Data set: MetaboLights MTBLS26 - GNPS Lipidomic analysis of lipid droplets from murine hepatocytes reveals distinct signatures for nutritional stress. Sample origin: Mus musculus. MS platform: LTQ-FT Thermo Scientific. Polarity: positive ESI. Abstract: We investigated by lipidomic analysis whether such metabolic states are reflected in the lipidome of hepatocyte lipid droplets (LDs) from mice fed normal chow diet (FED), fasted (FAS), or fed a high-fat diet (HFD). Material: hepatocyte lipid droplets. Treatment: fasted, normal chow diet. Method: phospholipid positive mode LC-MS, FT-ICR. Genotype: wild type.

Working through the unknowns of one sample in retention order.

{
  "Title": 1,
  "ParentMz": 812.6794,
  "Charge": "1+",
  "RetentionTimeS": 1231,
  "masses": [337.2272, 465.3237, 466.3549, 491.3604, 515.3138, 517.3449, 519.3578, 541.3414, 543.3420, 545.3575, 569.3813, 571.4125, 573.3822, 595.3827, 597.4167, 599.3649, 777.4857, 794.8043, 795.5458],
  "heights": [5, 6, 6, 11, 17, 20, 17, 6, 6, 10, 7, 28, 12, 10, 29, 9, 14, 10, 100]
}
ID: Ion formula probably C51H90NO6+. This scan alone may not settle the call. Much of the strong signal is not assigned to this ion.

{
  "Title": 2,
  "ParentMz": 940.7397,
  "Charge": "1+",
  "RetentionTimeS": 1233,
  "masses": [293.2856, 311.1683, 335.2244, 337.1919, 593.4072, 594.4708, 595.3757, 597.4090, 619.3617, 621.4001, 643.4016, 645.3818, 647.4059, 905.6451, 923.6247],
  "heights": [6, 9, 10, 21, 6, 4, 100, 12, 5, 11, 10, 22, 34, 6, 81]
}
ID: Ion formula probably C59H99NNaO6+. Another ion of the same compound would help confirm this. Much of the strong signal is not assigned to this ion.

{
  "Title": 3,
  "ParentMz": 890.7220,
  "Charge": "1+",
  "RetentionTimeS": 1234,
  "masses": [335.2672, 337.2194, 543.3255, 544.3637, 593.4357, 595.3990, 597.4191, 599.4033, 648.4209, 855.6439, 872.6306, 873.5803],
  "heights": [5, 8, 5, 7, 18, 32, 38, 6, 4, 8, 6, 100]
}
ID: Ion formula probably C57H96NO6+. Much of the strong signal is not assigned to this ion.

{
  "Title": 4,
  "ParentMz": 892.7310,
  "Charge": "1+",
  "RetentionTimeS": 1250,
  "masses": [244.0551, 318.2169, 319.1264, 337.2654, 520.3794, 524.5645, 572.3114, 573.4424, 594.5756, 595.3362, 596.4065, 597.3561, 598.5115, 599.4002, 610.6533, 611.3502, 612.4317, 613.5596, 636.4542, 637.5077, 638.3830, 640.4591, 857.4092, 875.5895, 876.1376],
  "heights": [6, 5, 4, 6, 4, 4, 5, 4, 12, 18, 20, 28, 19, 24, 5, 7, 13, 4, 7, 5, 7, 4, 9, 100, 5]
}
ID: Ion formula probably C57H98NO6+. This scan alone may not settle the call. Much of the strong signal is not assigned to this ion.

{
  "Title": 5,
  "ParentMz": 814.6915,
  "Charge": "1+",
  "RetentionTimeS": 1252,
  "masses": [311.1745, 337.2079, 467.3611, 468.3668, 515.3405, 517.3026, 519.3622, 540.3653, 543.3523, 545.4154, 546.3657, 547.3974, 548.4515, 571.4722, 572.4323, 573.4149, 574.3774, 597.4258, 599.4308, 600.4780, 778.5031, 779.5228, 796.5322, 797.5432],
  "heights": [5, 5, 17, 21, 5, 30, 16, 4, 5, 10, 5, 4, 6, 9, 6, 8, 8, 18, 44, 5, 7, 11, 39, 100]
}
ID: Ion formula probably C51H92NO6+. Much of the strong signal is not assigned to this ion.

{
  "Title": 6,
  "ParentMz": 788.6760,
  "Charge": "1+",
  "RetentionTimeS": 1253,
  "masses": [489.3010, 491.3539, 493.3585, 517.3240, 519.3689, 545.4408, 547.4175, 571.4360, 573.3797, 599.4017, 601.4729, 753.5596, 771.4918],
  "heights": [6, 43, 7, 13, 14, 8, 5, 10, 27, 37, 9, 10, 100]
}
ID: Ion formula probably C49H90NO6+. This scan alone may not settle the call. Much of the strong signal is not assigned to this ion.

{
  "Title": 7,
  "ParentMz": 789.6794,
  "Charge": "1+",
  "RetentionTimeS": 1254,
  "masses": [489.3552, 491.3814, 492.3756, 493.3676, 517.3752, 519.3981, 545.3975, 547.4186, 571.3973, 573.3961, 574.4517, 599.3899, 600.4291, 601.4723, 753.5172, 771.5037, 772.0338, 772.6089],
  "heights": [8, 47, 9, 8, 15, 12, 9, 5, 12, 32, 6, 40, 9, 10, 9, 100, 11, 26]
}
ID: Ion formula probably C49H90NO6+. What was isolated is the M+1 isotope of that ion.

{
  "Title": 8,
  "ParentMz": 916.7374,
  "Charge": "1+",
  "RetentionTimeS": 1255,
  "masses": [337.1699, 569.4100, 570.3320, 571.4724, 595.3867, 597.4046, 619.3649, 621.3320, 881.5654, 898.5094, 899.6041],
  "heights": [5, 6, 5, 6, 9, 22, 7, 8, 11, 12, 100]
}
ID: Ion formula probably C59H98NO6+. Much of the strong signal is not assigned to this ion.
